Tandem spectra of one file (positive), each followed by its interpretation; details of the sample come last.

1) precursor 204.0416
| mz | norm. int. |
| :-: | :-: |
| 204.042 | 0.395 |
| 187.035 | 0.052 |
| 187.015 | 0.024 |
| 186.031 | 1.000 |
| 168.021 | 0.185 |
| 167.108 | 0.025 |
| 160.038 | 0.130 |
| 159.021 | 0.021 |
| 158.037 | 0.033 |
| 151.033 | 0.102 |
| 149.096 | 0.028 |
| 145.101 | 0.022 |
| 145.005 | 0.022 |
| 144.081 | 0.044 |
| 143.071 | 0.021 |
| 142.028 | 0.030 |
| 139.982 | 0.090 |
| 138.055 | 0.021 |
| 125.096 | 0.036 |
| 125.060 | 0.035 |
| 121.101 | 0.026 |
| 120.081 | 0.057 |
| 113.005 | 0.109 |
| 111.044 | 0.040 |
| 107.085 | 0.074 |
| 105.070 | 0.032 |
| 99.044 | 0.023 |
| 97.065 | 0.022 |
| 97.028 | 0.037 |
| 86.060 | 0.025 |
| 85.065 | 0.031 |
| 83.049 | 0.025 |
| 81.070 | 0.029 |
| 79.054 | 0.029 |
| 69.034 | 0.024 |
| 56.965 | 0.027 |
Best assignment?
Ion formula probably C8H11ClNO3+. RT 72 s.
Peaks:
- 204.042 C8H11ClNO3+ (precursor)
- 186.031 C8H9ClNO2+ (H2O lost)
- 168.021 C8H7ClNO+ (2 H2O lost)
- 111.044 C6H7O2+ (C2H4ClNO lost)
- 107.085 C8H11+ (ClNO3 lost)

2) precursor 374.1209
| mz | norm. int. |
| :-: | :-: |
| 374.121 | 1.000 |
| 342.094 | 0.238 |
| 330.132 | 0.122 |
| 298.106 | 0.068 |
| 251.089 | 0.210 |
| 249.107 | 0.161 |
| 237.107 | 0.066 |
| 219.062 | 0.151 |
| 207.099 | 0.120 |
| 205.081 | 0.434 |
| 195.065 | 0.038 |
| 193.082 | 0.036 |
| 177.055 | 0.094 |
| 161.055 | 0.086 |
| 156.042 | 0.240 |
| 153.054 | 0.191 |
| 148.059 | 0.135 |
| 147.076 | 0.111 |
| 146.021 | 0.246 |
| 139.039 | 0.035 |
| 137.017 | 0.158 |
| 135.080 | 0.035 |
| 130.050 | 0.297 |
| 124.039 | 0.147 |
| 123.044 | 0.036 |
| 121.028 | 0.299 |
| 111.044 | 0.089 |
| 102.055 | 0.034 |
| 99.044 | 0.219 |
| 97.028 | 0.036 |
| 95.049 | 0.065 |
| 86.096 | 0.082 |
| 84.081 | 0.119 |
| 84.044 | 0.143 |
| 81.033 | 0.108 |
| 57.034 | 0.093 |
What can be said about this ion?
Neutral losses: CH4O to 342.094, CO2 to 330.132. Small ions: 153.054 C8H9O3+, 147.076 C5H11N2O3+, 139.039 C7H7O3+, 135.080 C9H11O+, 130.050 C5H8NO3+, 124.039 C6H6NO2+, 123.044 C7H7O2+, 111.044 C6H7O2+, 102.055 C4H8NO2+, 99.044 C5H7O2+, 97.028 C5H5O2+, 95.049 C6H7O+, 86.096 C5H12N+, 84.081 C5H10N+, 84.044 C4H6NO+, 81.033 C5H5O+, 57.034 C3H5O+. No formula scored well. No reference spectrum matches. RT 44 s.

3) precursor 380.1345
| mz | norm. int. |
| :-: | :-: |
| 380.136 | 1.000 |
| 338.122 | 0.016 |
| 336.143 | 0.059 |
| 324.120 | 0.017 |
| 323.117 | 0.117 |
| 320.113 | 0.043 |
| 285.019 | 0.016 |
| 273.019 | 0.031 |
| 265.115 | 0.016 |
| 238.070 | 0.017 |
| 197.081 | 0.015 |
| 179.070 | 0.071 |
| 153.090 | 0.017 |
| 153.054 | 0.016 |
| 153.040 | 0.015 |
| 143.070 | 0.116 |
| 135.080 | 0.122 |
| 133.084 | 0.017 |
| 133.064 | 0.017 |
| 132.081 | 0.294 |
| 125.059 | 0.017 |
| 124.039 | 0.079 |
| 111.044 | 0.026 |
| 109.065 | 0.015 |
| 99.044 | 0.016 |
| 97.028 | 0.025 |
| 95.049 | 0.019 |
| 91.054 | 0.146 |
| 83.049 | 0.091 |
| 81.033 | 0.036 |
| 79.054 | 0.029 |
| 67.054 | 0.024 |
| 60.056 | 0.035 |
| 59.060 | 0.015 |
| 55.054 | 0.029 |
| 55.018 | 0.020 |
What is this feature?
Neutral losses: C2H4O2 to 320.113. Small ions: 153.054 C8H9O3+, 143.070 C7H11O3+, 135.080 C9H11O+, 132.081 C9H10N+, 125.059 C7H9O2+, 124.039 C6H6NO2+, 111.044 C6H7O2+, 99.044 C5H7O2+, 97.028 C5H5O2+, 95.049 C6H7O+, 91.054 C7H7+, 83.049 C5H7O+, 81.033 C5H5O+, 79.054 C6H7+, 67.054 C5H7+, 59.060 C2H7N2+, 55.054 C4H7+, 55.018 C3H3O+. Ranked ion formulas (unconfirmed): C19H18N5O4+ (score 0.48, explains 84%); C18H22NO8+ (score 0.46, explains 86%). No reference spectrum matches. RT 72 s.

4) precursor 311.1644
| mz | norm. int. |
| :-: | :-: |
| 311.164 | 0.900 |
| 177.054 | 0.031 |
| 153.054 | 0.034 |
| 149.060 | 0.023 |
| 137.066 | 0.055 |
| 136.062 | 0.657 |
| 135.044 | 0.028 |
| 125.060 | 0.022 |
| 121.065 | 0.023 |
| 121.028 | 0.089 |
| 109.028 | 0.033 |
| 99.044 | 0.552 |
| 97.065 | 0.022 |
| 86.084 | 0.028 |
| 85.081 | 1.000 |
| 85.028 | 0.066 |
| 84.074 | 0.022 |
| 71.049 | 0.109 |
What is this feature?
Small ions: 136.062 C5H6N5+, 99.044 C5H7O2+, 85.028 C4H5O2+, 71.049 C4H7O+. No formula scored well. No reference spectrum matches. RT 31 s.

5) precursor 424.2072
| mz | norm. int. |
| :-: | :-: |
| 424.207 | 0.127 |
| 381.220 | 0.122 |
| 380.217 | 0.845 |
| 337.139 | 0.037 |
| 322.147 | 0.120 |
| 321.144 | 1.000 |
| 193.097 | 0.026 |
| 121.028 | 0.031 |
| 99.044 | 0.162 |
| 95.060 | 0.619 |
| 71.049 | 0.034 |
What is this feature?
Neutral losses: CO2 to 380.217. Ranked ion formulas (unconfirmed): C20H30N3O7+ (score 0.53, explains 84%). Top candidate: [M+H]+ of C20H29N3O7. Under C20H30N3O7+: assigned ions: 380.217 C19H30N3O5+, 321.144 C16H21N2O5+, 99.044 C5H7O2+, 95.060 C5H7N2+. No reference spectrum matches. RT 26 s.

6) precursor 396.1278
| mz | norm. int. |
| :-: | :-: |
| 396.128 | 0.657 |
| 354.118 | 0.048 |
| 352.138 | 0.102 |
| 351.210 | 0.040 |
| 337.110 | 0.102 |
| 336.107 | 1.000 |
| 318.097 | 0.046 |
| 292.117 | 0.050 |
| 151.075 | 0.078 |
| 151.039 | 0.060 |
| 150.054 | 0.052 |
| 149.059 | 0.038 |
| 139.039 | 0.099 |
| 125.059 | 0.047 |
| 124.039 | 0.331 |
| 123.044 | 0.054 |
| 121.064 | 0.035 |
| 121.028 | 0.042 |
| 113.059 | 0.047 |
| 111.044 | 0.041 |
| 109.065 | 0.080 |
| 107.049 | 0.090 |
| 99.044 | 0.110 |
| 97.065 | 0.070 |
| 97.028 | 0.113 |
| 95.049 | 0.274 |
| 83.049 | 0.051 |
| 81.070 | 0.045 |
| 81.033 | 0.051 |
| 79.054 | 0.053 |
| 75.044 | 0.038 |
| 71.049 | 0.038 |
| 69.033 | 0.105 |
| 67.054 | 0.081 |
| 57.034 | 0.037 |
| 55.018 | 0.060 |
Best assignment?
Neutral losses: CO2 to 352.138, C2H4O2 to 336.107. Ranked ion formulas (unconfirmed): C18H22NO9+ (score 0.89, explains 95%). Under C18H22NO9+: fragments: 354.118 C16H20NO8+, 352.138 C17H22NO7+, 336.107 C16H18NO7+, 318.097 C16H16NO6+, 292.117 C15H18NO5+, 151.075 C9H11O2+, 151.039 C8H7O3+, 150.054 C8H8NO2+, 139.039 C7H7O3+, 125.059 C7H9O2+, 123.044 C7H7O2+, 121.028 C7H5O2+, 113.059 C6H9O2+, 111.044 C6H7O2+, 109.065 C7H9O+, 107.049 C7H7O+, 99.044 C5H7O2+, 97.065 C6H9O+, 97.028 C5H5O2+, 95.049 C6H7O+, 83.049 C5H7O+, 81.070 C6H9+, 81.033 C5H5O+, 79.054 C6H7+, 69.033 C4H5O+, 67.054 C5H7+, 55.018 C3H3O+. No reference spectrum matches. RT 26 s.

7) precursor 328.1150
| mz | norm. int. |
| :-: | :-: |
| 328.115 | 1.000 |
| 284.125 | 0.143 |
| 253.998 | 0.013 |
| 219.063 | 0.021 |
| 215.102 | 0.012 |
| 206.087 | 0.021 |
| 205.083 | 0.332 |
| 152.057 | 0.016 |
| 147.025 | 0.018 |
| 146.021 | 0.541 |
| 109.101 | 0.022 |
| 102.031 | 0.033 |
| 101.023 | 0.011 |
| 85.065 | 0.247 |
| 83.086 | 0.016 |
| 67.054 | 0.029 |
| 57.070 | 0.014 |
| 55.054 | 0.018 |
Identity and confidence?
Neutral losses: CO2 to 284.125. Small ions: 85.065 C5H9O+, 67.054 C5H7+. Ranked ion formulas (unconfirmed): C16H17F3NO3+ (score 0.49, explains 86%). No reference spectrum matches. RT 40 s.

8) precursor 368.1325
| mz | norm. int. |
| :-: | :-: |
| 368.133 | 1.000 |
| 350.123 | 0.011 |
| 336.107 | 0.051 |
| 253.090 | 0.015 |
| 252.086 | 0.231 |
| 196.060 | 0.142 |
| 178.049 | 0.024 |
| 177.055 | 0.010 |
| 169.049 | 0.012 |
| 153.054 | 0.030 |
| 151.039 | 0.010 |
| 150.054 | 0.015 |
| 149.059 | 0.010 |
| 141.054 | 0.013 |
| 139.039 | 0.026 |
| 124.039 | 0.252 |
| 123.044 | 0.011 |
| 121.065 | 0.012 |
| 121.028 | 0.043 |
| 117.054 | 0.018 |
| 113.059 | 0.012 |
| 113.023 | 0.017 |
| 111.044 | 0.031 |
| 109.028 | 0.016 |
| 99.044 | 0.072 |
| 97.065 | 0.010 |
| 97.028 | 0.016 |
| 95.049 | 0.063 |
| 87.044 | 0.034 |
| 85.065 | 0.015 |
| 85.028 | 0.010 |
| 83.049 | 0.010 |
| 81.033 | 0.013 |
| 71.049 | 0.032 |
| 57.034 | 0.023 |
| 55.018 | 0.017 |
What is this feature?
Ion formula probably C17H22NO8+. This ion alone may not settle the call. RT 28 s.
Peaks:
- 368.133 C17H22NO8+ (precursor)
- 350.123 C17H20NO7+ (H2O lost)
- 336.107 C16H18NO7+ (CH4O lost)
- 252.086 C12H14NO5+
- 196.060 C9H10NO4+
- 178.049 C9H8NO3+
- 177.055 C10H9O3+
- 169.049 C8H9O4+
- 153.054 C8H9O3+
- 150.054 C8H8NO2+
- 141.054 C7H9O3+
- 139.039 C7H7O3+
- 124.039 C6H6NO2+
- 123.044 C7H7O2+
- 121.065 C8H9O+
- 121.028 C7H5O2+
- 117.054 C5H9O3+
- 113.059 C6H9O2+
- 113.023 C5H5O3+
- 111.044 C6H7O2+
- 109.028 C6H5O2+
- 99.044 C5H7O2+
- 97.065 C6H9O+
- 97.028 C5H5O2+
- 95.049 C6H7O+
- 87.044 C4H7O2+
- 85.065 C5H9O+
- 83.049 C5H7O+
- 81.033 C5H5O+
- 71.049 C4H7O+
- 57.034 C3H5O+
- 55.018 C3H3O+

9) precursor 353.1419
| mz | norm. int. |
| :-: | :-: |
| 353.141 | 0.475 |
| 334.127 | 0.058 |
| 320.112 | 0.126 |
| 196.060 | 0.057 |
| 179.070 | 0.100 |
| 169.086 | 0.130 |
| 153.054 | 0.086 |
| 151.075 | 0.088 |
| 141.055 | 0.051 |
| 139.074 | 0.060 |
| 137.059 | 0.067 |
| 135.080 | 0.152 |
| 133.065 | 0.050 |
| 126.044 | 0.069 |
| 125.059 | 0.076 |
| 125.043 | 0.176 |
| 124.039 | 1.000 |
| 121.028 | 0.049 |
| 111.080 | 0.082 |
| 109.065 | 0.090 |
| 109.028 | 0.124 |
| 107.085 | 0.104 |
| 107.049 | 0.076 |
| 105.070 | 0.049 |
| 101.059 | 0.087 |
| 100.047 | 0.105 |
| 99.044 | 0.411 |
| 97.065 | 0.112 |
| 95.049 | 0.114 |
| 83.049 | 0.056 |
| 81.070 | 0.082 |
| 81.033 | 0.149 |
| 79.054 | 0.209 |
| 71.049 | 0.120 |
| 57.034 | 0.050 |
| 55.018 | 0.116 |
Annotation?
Small ions: 153.054 C8H9O3+, 141.055 C7H9O3+, 135.080 C9H11O+, 125.059 C7H9O2+, 124.039 C6H6NO2+, 111.080 C7H11O+, 109.065 C7H9O+, 109.028 C6H5O2+, 107.085 C8H11+, 107.049 C7H7O+, 101.059 C5H9O2+, 99.044 C5H7O2+, 97.065 C6H9O+, 95.049 C6H7O+, 83.049 C5H7O+, 81.070 C6H9+, 81.033 C5H5O+, 79.054 C6H7+, 71.049 C4H7O+, 55.018 C3H3O+. No formula scored well. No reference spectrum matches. RT 30 s.

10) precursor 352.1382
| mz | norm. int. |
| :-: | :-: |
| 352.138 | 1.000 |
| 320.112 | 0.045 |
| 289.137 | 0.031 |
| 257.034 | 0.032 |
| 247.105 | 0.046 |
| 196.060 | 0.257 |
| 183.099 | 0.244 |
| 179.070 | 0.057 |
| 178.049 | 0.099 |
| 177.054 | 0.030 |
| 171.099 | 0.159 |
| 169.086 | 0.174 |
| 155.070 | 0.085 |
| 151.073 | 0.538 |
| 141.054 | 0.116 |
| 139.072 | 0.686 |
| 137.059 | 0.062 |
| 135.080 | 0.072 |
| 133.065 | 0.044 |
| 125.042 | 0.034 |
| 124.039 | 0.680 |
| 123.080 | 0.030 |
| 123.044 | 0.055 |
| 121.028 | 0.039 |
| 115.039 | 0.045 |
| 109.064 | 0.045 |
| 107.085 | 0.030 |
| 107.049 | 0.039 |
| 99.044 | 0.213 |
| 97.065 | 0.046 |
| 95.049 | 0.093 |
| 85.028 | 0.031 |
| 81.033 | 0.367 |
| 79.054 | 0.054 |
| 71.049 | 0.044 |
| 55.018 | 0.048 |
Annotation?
Small ions: 155.070 C8H11O3+, 141.054 C7H9O3+, 135.080 C9H11O+, 124.039 C6H6NO2+, 123.044 C7H7O2+, 115.039 C5H7O3+, 109.064 C7H9O+, 107.049 C7H7O+, 99.044 C5H7O2+, 97.065 C6H9O+, 95.049 C6H7O+, 81.033 C5H5O+, 79.054 C6H7+, 71.049 C4H7O+, 55.018 C3H3O+. No formula scored well. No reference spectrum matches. RT 40 s.

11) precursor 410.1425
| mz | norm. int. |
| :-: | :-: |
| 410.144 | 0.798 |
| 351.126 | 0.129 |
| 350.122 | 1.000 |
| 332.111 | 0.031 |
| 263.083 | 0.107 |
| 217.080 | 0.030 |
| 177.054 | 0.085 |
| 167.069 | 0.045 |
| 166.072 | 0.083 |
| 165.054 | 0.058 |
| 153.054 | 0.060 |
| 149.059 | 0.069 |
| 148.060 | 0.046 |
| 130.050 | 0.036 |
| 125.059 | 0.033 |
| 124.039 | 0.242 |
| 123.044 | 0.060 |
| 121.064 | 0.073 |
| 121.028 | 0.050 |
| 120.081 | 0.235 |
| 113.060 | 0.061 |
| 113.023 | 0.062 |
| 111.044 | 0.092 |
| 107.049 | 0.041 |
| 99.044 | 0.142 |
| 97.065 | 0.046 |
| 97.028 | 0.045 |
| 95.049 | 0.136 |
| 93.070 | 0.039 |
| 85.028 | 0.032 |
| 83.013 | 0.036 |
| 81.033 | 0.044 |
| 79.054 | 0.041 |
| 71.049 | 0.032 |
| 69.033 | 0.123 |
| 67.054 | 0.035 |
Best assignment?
Neutral losses: C2H4O2 to 350.122. Small ions: 166.072 C6H8N5O+, 153.054 C8H9O3+, 124.039 C6H6NO2+, 123.044 C7H7O2+, 121.064 C8H9O+, 120.081 C8H10N+, 113.060 C6H9O2+, 113.023 C5H5O3+, 111.044 C6H7O2+, 99.044 C5H7O2+, 95.049 C6H7O+, 69.033 C4H5O+. No formula scored well. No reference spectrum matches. RT 35 s.

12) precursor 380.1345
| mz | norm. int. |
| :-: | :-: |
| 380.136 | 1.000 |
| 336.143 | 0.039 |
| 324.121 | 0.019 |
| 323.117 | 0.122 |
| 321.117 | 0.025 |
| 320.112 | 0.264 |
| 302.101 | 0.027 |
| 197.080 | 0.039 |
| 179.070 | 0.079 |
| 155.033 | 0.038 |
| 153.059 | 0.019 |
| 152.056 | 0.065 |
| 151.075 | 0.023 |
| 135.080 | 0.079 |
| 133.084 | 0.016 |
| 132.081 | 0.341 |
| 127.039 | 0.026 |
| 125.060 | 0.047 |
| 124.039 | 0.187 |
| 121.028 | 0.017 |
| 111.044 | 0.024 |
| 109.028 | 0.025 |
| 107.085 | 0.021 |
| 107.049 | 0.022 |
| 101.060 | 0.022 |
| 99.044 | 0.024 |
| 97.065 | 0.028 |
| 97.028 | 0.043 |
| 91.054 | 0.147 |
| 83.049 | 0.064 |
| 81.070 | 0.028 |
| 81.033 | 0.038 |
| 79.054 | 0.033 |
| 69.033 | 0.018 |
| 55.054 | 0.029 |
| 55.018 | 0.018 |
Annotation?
Small ions: 135.080 C9H11O+, 132.081 C9H10N+, 127.039 C6H7O3+, 125.060 C7H9O2+, 124.039 C6H6NO2+, 111.044 C6H7O2+, 109.028 C6H5O2+, 107.085 C8H11+, 107.049 C7H7O+, 101.060 C5H9O2+, 99.044 C5H7O2+, 97.065 C6H9O+, 97.028 C5H5O2+, 91.054 C7H7+, 83.049 C5H7O+, 81.070 C6H9+, 81.033 C5H5O+, 79.054 C6H7+, 69.033 C4H5O+, 55.054 C4H7+, 55.018 C3H3O+. Ranked ion formulas (unconfirmed): C18H22NO8+ (score 0.23, explains 89%). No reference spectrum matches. RT 40 s.

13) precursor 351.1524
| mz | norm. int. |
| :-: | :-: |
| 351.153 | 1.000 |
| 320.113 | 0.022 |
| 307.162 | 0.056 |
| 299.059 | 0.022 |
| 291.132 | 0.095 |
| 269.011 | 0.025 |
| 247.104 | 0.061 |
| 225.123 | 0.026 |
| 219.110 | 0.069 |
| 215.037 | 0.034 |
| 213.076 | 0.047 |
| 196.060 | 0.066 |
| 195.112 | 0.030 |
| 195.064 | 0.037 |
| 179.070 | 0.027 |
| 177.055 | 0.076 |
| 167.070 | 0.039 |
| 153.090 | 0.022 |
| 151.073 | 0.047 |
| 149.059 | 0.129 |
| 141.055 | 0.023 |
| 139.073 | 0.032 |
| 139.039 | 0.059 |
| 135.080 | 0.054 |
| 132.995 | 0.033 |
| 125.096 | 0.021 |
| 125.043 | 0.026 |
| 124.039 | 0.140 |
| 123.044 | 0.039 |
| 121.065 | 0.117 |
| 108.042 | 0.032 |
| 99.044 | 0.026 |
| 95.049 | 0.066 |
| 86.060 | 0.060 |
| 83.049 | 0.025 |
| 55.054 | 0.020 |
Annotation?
Ion formula probably C15H24N2NaO6+. This ion alone may not settle the call. RT 71 s.
Peaks:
- 351.153 C15H24N2NaO6+ (precursor)
- 307.162 C14H24N2NaO4+ (CO2 lost)
- 291.132 C13H20N2NaO4+ (C2H4O2 lost)
- 247.104 C11H16N2NaO3+
- 225.123 C11H17N2O3+
- 219.110 C10H16N2NaO2+
- 213.076 C10H13O5+
- 196.060 C9H10NO4+
- 195.112 C10H15N2O2+
- 195.064 C10H11O4+
- 179.070 C10H11O3+
- 177.055 C10H9O3+
- 167.070 C9H11O3+
- 153.090 C9H13O2+
- 151.073 C7H12NaO2+
- 149.059 C9H9O2+
- 141.055 C7H9O3+
- 139.073 C6H12NaO2+
- 139.039 C7H7O3+
- 135.080 C9H11O+
- 125.096 C8H13O+
- 124.039 C6H6NO2+
- 123.044 C7H7O2+
- 121.065 C8H9O+
- 108.042 C4H7NNaO+
- 99.044 C5H7O2+
- 95.049 C6H7O+
- 86.060 C4H8NO+
- 83.049 C5H7O+
- 55.054 C4H7+

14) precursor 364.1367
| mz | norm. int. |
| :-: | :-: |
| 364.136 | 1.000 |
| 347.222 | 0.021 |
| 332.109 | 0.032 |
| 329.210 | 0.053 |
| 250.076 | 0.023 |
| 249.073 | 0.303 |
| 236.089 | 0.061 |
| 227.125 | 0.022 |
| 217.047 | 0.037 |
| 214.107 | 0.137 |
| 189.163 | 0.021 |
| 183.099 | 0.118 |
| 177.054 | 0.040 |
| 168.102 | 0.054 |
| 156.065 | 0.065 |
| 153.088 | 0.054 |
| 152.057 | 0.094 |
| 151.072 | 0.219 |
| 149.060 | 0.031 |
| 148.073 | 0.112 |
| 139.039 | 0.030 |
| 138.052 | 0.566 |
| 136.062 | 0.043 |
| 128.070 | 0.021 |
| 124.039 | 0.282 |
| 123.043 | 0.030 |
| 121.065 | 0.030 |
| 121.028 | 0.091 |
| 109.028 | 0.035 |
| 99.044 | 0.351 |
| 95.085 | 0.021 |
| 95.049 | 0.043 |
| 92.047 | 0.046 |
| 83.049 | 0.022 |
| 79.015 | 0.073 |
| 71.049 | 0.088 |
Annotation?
C16H23NNaO7+; most likely C16H23NO7 as [M+Na]+. No structure assigned. This ion alone may not settle the call. RT 36 s.
Peaks:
- 364.136 C16H23NNaO7+ (precursor)
- 249.073 C11H14NaO5+
- 236.089 C10H15NNaO4+
- 217.047 C10H10NaO4+
- 214.107 C10H16NO4+
- 183.099 C8H16NaO3+
- 177.054 C10H9O3+
- 168.102 C9H14NO2+
- 156.065 C7H10NO3+
- 153.088 C7H14NaO2+
- 151.072 C7H12NaO2+
- 149.060 C9H9O2+
- 148.073 C7H11NNaO+
- 139.039 C7H7O3+
- 138.052 C5H9NNaO2+
- 124.039 C6H6NO2+
- 123.043 C7H7O2+
- 121.065 C8H9O+
- 121.028 C7H5O2+
- 109.028 C6H5O2+
- 99.044 C5H7O2+
- 95.049 C6H7O+
- 92.047 C4H7NNa+
- 79.015 C3H4NaO+
- 71.049 C4H7O+

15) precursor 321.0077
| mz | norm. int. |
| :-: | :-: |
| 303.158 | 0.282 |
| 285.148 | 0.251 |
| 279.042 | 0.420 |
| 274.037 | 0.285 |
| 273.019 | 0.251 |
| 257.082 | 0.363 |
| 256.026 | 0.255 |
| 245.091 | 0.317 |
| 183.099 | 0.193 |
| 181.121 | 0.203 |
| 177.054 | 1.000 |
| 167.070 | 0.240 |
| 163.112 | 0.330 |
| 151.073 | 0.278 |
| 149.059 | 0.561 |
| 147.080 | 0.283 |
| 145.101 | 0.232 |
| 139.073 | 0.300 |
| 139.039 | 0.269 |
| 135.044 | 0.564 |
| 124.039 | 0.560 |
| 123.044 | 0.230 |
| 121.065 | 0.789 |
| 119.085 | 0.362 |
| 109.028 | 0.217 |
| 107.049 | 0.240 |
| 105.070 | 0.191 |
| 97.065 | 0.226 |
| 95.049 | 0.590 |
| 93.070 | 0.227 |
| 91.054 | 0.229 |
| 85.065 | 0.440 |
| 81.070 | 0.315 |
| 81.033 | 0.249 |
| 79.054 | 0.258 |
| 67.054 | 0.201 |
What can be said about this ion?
Small ions: 119.085 C9H11+, 109.028 C6H5O2+, 107.049 C7H7O+, 105.070 C8H9+, 97.065 C6H9O+, 95.049 C6H7O+, 93.070 C7H9+, 91.054 C7H7+, 85.065 C5H9O+, 81.070 C6H9+, 81.033 C5H5O+, 79.054 C6H7+, 67.054 C5H7+. No formula scored well. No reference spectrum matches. RT 85 s.

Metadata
Species: Alternaria
MS platform: Q Exactive
Material: fungal culture extract
Extract: ethyl acetate
Time: 3 weeks
Method: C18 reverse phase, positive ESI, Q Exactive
Project: Chemical and Genetic Fungal Diversity
MassIVE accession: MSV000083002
